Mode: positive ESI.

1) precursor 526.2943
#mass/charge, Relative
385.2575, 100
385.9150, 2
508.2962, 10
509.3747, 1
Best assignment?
Best ion formula, uncertain: C27H45NO7P+. A better scan would help confirm this. RT 6.5 min.

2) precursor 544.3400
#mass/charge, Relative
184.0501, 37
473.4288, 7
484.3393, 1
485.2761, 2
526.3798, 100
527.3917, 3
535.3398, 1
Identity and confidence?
Best ion formula, uncertain: C28H51NO7P+. Some main peaks are unassigned, so the spectrum may be mixed. RT 6.7 min.

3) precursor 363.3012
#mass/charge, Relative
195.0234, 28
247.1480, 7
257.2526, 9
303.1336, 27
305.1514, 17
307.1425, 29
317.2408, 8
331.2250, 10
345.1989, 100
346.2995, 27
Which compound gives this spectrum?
Composition C22H39N2O2+; not identified further. Another ion of the same compound would help confirm this. RT 6.8 min.

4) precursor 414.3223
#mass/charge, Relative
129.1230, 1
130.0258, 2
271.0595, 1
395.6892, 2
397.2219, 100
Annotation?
Best ion formula, uncertain: C23H44NO5+. A better scan would help confirm this. Some main peaks are unassigned, so the spectrum may be mixed. RT 7.0 min.

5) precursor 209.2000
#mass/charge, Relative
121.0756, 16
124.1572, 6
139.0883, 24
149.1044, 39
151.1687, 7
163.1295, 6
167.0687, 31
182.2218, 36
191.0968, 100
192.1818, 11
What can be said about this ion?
Reads as siloxane background ion. A better scan would help confirm this. RT 7.0 min.

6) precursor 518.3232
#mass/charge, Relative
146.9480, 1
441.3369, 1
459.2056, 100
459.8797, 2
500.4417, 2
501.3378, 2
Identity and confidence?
Composition C24H50NNaO7P+; not identified further. A better scan would help confirm this. Some main peaks are unassigned, so the spectrum may be mixed. RT 7.2 min.

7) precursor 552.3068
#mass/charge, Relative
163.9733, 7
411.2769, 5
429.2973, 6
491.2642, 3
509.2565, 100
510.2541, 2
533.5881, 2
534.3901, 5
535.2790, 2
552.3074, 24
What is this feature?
Composition C27H48NNaO7P+; not identified further. A better scan would help confirm this. Some main peaks are unassigned, so the spectrum may be mixed. RT 7.6 min.

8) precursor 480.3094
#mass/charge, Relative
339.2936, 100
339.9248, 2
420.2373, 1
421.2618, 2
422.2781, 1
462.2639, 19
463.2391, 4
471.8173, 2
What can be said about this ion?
Best ion formula, uncertain: C23H47NO7P+. Some main peaks are unassigned, so the spectrum may be mixed. RT 7.7 min.

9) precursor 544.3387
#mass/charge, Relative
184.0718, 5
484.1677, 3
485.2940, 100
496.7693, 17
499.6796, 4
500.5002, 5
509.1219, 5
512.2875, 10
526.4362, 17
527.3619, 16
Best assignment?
Composition C26H52NNaO7P+; not identified further. A better scan would help confirm this. RT 7.7 min.

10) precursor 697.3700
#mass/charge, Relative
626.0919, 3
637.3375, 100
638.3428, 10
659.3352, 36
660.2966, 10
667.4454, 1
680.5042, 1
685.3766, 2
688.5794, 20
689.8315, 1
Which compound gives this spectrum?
Tentative formulas, best first: C38H53N2O10+, score 0.19. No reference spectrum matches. RT 7.9 min.

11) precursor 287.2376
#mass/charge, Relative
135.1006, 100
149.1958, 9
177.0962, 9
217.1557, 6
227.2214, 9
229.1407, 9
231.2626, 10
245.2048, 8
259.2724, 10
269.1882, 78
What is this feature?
Best ion formula, uncertain: C20H31O+. A better scan would help confirm this. RT 9.3 min.

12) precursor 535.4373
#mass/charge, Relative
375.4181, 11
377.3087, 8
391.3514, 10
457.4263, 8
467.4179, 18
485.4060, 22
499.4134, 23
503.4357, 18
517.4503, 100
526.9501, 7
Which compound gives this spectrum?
Best ion formula, uncertain: C33H59O5+. A better scan would help confirm this. Some main peaks are unassigned, so the spectrum may be mixed. RT 9.3 min.

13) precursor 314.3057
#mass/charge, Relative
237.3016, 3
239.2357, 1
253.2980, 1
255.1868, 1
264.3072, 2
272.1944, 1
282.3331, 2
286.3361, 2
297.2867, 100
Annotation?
Best ion formula, uncertain: C19H40NO2+. Some main peaks are unassigned, so the spectrum may be mixed. RT 9.8 min.

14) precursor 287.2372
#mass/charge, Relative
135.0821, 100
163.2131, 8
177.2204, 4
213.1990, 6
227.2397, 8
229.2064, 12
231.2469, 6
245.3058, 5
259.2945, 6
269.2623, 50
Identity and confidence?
Composition C20H31O+; not identified further. A better scan would help confirm this. Some main peaks are unassigned, so the spectrum may be mixed. RT 9.8 min.

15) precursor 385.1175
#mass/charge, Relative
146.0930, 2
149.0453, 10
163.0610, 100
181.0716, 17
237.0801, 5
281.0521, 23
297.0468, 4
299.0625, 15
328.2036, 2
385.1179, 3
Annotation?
Fragments with one fitting formula: 163.0610 C6H11O5+, 149.0453 C5H9O5+. No confident formula. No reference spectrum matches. RT 10.0 min.

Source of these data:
Instrument: LTQ Velos ETD
Sample: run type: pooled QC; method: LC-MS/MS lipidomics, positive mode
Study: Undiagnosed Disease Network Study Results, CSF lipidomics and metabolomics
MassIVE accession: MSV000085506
